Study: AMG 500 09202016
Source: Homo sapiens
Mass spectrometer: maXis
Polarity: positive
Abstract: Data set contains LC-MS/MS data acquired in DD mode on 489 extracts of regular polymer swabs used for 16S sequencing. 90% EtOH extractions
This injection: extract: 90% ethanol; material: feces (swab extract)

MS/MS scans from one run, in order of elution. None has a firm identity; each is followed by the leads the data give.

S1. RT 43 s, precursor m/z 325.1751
"181.0974","1.00" C9H13N2O2+
"164.0697","0.64" C9H10NO2+
"182.0808","0.52" C9H12NO3+
"136.0755","0.23" C8H10NO+
"163.0877","0.22"
"126.0898","0.22"
"124.0749","0.17" C7H10NO+
"289.1496","0.14"
"306.1770","0.12"
"325.1735","0.09" precursor
"161.1055","0.08"
"81.0705","0.07" C6H9+
"183.0854","0.07"
"117.0574","0.06"
"200.0931","0.06"
"323.1992","0.06"
"137.0576","0.05"
"180.1018","0.05" C10H14NO2+
Result: Tentative composition C16H25N2O5+. (p = 0.65)

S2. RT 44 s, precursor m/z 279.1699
"120.0807","1.00" C8H10N+
"121.0851","0.11"
"279.1716","0.10" precursor
"233.1641","0.08" C14H21N2O+
"86.0962","0.07" C5H12N+
"110.0705","0.05"
"260.1309","0.05"
"146.0634","0.05"
"149.0905","0.04"
"186.1174","0.04"
"122.0587","0.04"
"139.0900","0.04"
"176.9991","0.04"
"196.1773","0.04"
"265.1229","0.04"
"235.9958","0.04"
"84.0898","0.04"
"137.0934","0.04"
Result: Tentatively Phenylalanylisoleucine, CCC(C)C(NC(=O)C(N)Cc1ccccc1)C(=O)O or a related isomer (C15H22N2O3, [M+H]+). Likely class: Carboxylic acids and derivatives. (p = 0.58)

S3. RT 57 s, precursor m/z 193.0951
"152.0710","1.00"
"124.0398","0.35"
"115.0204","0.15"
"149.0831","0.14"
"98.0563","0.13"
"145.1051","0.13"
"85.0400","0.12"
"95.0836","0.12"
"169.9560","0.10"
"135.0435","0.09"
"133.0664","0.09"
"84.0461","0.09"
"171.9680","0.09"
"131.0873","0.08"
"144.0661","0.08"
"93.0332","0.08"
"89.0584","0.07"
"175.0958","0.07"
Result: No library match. Formula: undetermined. Fragments with one fitting formula: 93.0332 C6H5O+, 85.0400 C3H5N2O+.
